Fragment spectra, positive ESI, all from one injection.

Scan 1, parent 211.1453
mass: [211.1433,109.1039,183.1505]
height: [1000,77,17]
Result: Best ion formula, uncertain: C11H19N2O2+. This scan alone may not settle the call. RT = 454 s

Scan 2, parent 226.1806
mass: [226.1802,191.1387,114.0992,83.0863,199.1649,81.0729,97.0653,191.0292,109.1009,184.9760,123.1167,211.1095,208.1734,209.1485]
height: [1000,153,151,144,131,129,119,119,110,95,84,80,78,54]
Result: Ion formula C13H24NO2+; adduct and structure open. This scan alone may not settle the call. RT = 458 s

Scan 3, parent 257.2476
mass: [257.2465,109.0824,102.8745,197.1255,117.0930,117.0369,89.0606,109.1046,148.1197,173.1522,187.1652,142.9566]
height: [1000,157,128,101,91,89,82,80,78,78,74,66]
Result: Best ion formula, uncertain: C16H33O2+. RT = 458 s

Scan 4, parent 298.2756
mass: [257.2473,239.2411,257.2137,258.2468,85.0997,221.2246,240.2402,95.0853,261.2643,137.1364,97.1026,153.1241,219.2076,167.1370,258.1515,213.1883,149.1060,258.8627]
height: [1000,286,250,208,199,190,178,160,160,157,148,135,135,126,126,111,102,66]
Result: Best ion formula, uncertain: C18H36NO2+. RT = 460 s

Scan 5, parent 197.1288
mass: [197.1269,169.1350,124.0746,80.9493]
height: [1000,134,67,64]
annotation: ["precursor","C9H17N2O+ loss of CO","C7H10NO+ loss of C3H7NO",null]
Result: Likely formula C10H16N2O2 ([M+H]+, ion C10H17N2O2+). This scan alone may not settle the call. RT = 460 s

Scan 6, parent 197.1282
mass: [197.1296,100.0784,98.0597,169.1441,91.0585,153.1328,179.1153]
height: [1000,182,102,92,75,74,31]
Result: Best ion formula, uncertain: C10H17N2O2+. RT = 461 s

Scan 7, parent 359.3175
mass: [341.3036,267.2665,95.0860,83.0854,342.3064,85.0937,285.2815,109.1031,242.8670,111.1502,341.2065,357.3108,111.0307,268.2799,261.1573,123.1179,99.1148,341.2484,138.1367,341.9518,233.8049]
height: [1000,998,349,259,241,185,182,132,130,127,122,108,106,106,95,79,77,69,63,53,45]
annotation: ["C21H41O3+ loss of H2O","C18H35O+ loss of C3H8O3","C7H11+","C6H11+",null,null,"C18H37O2+ loss of C3H6O2",null,null,null,null,null,null,null,null,"C9H15+","C7H15+",null,null,null,null]
Result: Tentatively the lipid MG 18:0 (C21H42O4, [M+H]+). This scan alone may not settle the call. RT = 469 s

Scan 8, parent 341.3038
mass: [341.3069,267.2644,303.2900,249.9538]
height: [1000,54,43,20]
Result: Best ion formula, uncertain: C21H41O3+. This ion alone may not settle the call. RT = 471 s

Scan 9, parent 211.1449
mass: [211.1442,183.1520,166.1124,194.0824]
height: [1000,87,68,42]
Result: Ion formula C11H19N2O2+; adduct and structure open. This scan alone may not settle the call. RT = 473 s

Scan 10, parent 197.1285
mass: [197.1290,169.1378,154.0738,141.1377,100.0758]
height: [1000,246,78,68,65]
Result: Likely formula C10H16N2O2 ([M+H]+, ion C10H17N2O2+). RT = 475 s

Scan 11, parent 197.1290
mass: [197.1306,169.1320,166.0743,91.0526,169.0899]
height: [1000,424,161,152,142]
annotation: [null,"C9H17N2O+ loss of CO",null,"C7H7+",null]
Result: Best ion formula, uncertain: C10H17N2O2+. RT = 478 s

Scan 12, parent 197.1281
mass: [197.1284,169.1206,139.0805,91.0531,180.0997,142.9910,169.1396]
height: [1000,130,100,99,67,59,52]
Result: Best ion formula, uncertain: C10H17N2O2+. RT = 479 s

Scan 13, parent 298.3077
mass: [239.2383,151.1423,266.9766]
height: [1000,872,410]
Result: Best ion formula, uncertain: C19H40NO+. RT = 480 s

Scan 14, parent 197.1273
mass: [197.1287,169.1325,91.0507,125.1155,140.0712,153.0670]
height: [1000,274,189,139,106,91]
annotation: ["precursor","C9H17N2O+ loss of CO","C2H7N2O2+",null,"C7H10NO2+ loss of C3H7N","C7H9N2O2+ loss of C3H8"]
Result: Likely formula C10H16N2O2 ([M+H]+, ion C10H17N2O2+). This scan alone may not settle the call. RT = 484 s

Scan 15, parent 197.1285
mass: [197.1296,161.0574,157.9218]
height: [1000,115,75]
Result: Best ion formula, uncertain: C10H17N2O2+. This scan alone may not settle the call. RT = 490 s

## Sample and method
MS platform: maXis
This injection: run type: blank
Title: Staphylococcus healthy skin isolates
MassIVE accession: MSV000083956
